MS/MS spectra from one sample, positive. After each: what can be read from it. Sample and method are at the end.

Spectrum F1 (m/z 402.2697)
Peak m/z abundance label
1 72.0811 56
2 86.0966 68
3 89.0597 100 C4H9O2+
4 132.1020 7
5 133.0861 70 C6H13O3+
6 171.1135 10
7 171.1505 10
8 177.1120 12 C8H17O4+
9 199.1446 9
10 232.9282 9
11 378.8129 7
12 385.2468 8
What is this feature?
Composition C17H40NO9+; not identified further. Class: Organooxygen compounds. This scan alone may not settle the call. Confidence 0.95. Elutes at 118 s.

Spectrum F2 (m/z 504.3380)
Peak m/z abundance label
1 72.0811 1
2 86.0965 2
3 87.0443 8 C4H7O2+
4 89.0598 100 C4H9O2+
5 90.0632 2
6 98.0232 1
7 103.0390 5 C4H7O3+
8 107.0703 2
9 129.1448 1
10 131.0702 4 C6H11O3+
11 133.0860 83 C6H13O3+
12 134.0893 1
13 158.1888 1
14 175.0969 1
15 177.1123 29 C8H17O4+
16 221.1391 4
17 258.9325 1
18 283.1749 2
19 296.8826 1
20 371.2278 1
21 415.2543 4 C18H39O10+
22 459.2796 20 C20H43O11+
23 460.2848 1
24 504.3377 8 C22H50NO11+ precursor
Annotation?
Tentatively CCOCCOCCOCCOCCOCCOCCOCCOCCOCCOCCO (C22H46O11, [M+NH4]+). Class: Organooxygen compounds. Confidence 0.64. Elutes at 118 s.
Structure candidates for C22H46O11 [M+NH4]+, most likely first: CCOCCOCCOCCOCCOCCOCCOCCOCCOCCOCCO 64%; OCCOCCOCCOCCOCCCCOCCOCCOCCOCCOCCO 3%; not listed 33%

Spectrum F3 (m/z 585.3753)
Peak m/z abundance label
1 58.0656 2
2 62.0604 1
3 81.0700 6 C6H9+
4 84.0810 19 C5H10N+
5 95.0854 1
6 102.0915 100 C5H12NO+
7 103.0950 1
8 123.1169 23 C9H15+
9 124.1205 1
10 128.1066 6 C7H14NO+
11 145.0496 7 C6H9O4+
12 162.0757 1
13 166.1593 5 C11H20N+
14 184.1700 20 C11H22NO+
15 202.1075 54 C9H16NO4+
16 203.1108 1
17 228.1238 3
18 284.1858 18 C15H26NO4+
19 285.1800 1
20 302.1956 5 C15H28NO5+
21 324.2183 1
22 385.2724 6
23 402.2125 3
24 485.2905 1
25 485.3604 3
26 585.3752 47 C30H53N2O9+ precursor
What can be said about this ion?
Tentative composition C30H53N2O9+. Confidence 0.69. Elutes at 118 s.
Structure candidates for C30H52N2O9 [M+H]+, most likely first: CC1(C)CC(OC(=O)CCC(=O)OC2CC(C)(C)N(CCOC(=O)CCC(=O)O)C(C)(C)C2)CC(C)(C)N1CCO (in silico) 10%; not listed 90%

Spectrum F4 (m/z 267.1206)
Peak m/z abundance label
1 73.0288 12 C3H5O2+
2 89.0597 10 C4H9O2+
3 99.0442 3 C5H7O2+
4 109.0646 2 C7H9O+
5 133.0854 3 C6H13O3+
6 161.0966 3 C11H13O+
7 173.9536 2
8 183.0534 3
9 203.1070 2
10 220.9066 3
11 245.0318 2
12 249.1117 3
13 249.1469 3
14 267.1197 100 C12H20NaO5+ precursor
What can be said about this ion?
C12H20NaO5+; most likely C12H20O5 as [M+Na]+. No structure assigned. This scan alone may not settle the call. Confidence 0.81. Elutes at 120 s.

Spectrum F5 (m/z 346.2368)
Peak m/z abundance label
1 50.9530 4
2 57.0703 5 C4H9+
3 62.0606 21 C2H8NO+
4 67.0547 3
5 72.0813 19 C4H10N+
6 73.0846 4
7 74.0603 8 C3H8NO+
8 77.0127 3
9 78.0629 3
10 81.0701 25 C6H9+
11 86.0966 100 C5H12N+
12 87.1000 22
13 87.1236 4
14 95.0858 5 C7H11+
15 102.0915 5 C5H12NO+
16 123.1170 83 C9H15+
17 142.1224 14 C8H16NO+
18 145.0496 27
19 152.1081 4 C9H14NO+
20 183.1017 4
21 185.1654 16
22 186.1691 16
23 187.1442 28
24 214.1616 5
25 215.1400 19
26 233.1499 19
27 249.2233 4
Which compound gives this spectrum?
Tentative composition C21H32NO3+. This scan alone may not settle the call. Confidence 0.78. Elutes at 121 s.

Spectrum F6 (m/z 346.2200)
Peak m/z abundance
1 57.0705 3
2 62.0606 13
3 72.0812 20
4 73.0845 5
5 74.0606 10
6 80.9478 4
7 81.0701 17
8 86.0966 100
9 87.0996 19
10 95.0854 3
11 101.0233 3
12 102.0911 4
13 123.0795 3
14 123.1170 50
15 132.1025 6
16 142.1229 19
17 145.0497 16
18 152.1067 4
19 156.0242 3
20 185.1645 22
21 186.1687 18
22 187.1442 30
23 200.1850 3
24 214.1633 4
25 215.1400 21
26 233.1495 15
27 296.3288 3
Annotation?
Low-mass fragments fit 142.1229 C8H16NO+, 132.1025 C6H14NO2+, 123.1170 C9H15+, 86.0966 C5H12N+, 81.0701 C6H9+, 74.0606 C3H8NO+, 72.0812 C4H10N+, 62.0606 C2H8NO+. No formula scored well. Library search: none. Elutes at 121 s.

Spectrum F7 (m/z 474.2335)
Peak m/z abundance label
1 57.0703 1
2 67.0546 2
3 81.0701 15 C6H9+
4 84.0810 10 C5H10N+
5 86.0965 3
6 87.0441 1
7 89.0596 2
8 95.0854 1
9 99.0441 11 C5H7O2+
10 102.0915 12 C5H12NO+
11 115.0391 9 C5H7O3+
12 123.1169 45 C9H15+
13 124.1203 1
14 133.0855 2
15 159.0287 3
16 159.0653 18 C7H11O4+
17 176.0910 3
18 203.0551 24 C8H11O6+
19 216.1233 69 C10H18NO4+
20 217.1272 3
21 220.0818 4 C8H14NO6+
22 242.1389 3
23 260.1128 100 C11H18NO6+
24 261.1165 6
25 286.1288 4 C13H20NO6+
26 298.2009 1
27 342.1932 1
28 474.2336 41 C22H36NO10+ precursor
What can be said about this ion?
Tentative composition C22H36NO10+. Confidence 0.70. Elutes at 122 s.

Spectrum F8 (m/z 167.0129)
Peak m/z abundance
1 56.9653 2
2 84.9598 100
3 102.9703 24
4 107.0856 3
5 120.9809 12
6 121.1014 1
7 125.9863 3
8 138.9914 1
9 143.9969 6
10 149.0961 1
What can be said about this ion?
Likely inorganic or metal-containing ion. Confidence 0.80. Elutes at 123 s.

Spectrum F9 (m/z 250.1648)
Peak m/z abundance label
1 56.9650 3
2 57.0705 5 C4H9+
3 59.0496 20 C3H7O+
4 62.0605 10
5 67.0545 5 C5H7+
6 68.9260 3
7 76.0761 7
8 81.0701 32 C6H9+
9 85.0649 6 C5H9O+
10 87.0440 4 C4H7O2+
11 95.0491 5 C6H7O+
12 95.0854 8 C7H11+
13 102.0914 100
14 108.8645 4
15 116.1069 72
16 118.0865 6
17 119.0700 7 C5H11O3+
18 123.1169 64 C9H15+
19 136.9908 4
20 191.0710 5
21 191.1060 5
22 193.0846 9
23 200.1465 21
24 202.1078 8 C9H16NO4+
25 226.9224 7
26 232.9282 8
27 236.0905 4
Identity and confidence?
Tentative composition C11H24NO5+. Confidence 0.83. Elutes at 124 s.

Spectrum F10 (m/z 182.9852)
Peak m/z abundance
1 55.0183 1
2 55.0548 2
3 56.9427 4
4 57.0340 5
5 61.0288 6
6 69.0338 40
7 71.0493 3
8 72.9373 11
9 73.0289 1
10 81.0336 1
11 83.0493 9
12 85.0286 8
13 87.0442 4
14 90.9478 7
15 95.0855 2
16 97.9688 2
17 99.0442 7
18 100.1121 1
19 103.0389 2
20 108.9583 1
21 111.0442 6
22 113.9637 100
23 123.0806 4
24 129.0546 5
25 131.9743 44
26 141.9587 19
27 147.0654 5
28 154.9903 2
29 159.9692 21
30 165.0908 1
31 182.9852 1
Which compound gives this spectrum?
Likely inorganic or metal-containing ion. Confidence 0.80. Elutes at 127 s.

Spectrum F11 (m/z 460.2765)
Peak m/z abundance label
1 59.0497 14 C3H7O+
2 67.0199 2
3 70.0654 4
4 72.0812 14
5 73.0287 26 C3H5O2+
6 81.0703 3
7 84.0812 3
8 86.0966 21
9 87.0442 80 C4H7O2+
10 89.0598 100 C4H9O2+
11 95.0492 3
12 102.0913 10
13 103.0756 11 C5H11O2+
14 113.0595 3
15 117.0548 6 C5H9O3+
16 123.1168 21 C9H15+
17 131.0702 18 C6H11O3+
18 133.0861 59 C6H13O3+
19 146.1183 3
20 147.1017 3
21 170.2113 2
22 175.0968 15 C8H15O4+
23 177.1126 18 C8H17O4+
24 185.1636 3
25 187.1072 3
26 229.1176 3
27 246.1344 24 C11H20NO5+
28 260.1485 25
29 415.2548 3
30 441.0245 3
31 447.3481 4
Identity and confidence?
Tentative composition C19H42NO11+. Confidence 0.81. Elutes at 128 s.

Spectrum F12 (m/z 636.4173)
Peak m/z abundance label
1 54.8998 3
2 87.0443 32 C4H7O2+
3 89.0598 100 C4H9O2+
4 103.0391 55 C4H7O3+
5 131.0703 5 C6H11O3+
6 133.0858 60 C6H13O3+
7 147.0664 6
8 177.1127 9 C8H17O4+
9 191.0892 5
10 276.3175 5
11 386.4691 5
Best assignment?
C28H62NO14+; most likely C28H58O14 as [M+NH4]+. No structure assigned. Class: Organooxygen compounds. Confidence 0.90. Elutes at 130 s.
Structure candidates for C28H58O14 [M+NH4]+, most likely first: CCOCCOCCOCCOCCOCCOCCOCCOCCOCCOCCOCCOCCOCCO 19%; OCCOCCOCCOCCOCCOCCOCCCCOCCOCCOCCOCCOCCOCCO (in silico) 13%; not listed 68%

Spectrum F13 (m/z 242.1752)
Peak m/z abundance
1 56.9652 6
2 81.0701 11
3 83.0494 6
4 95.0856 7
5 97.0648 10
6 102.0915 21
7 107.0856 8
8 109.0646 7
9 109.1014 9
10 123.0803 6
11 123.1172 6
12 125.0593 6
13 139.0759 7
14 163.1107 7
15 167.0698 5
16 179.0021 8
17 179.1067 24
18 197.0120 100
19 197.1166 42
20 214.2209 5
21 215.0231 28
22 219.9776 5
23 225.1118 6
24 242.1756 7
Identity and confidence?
Composition C13H24NO3+; not identified further. Elutes at 131 s.

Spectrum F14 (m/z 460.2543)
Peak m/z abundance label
1 58.0657 1
2 62.0605 6 C2H8NO+
3 72.0810 1
4 81.0701 5 C6H9+
5 84.0809 4
6 86.0964 3
7 87.0443 3
8 89.0598 12 C4H9O2+
9 102.0914 100 C5H12NO+
10 103.0948 2
11 123.1168 15 C9H15+
12 128.1071 5 C7H14NO+
13 133.0861 10 C6H13O3+
14 145.0493 3
15 147.1015 2
16 159.0653 4
17 177.1121 2
18 184.1696 2
19 460.2542 24 C22H38NO9+ precursor
Which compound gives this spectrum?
Tentative composition C22H38NO9+. This scan alone may not settle the call. Confidence 0.80. Elutes at 132 s.

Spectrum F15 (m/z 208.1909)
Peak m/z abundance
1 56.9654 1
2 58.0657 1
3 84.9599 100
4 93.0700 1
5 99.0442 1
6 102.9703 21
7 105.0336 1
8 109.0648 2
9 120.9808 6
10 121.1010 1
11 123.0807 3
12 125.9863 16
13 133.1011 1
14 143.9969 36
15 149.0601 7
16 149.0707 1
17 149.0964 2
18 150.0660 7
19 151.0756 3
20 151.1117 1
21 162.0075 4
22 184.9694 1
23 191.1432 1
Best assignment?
Tentative composition C10H26NO3+. This spectrum alone may not be enough to confirm it. Much of the strong signal is not assigned to this ion. Elutes at 134 s.

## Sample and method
Source given for the study: environmental samples
MS platform: Q Exactive
Preparation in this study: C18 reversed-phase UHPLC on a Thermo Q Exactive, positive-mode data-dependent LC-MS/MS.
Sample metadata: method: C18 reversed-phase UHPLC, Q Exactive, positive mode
Title: EMP 500 Metabolomics
Keywords: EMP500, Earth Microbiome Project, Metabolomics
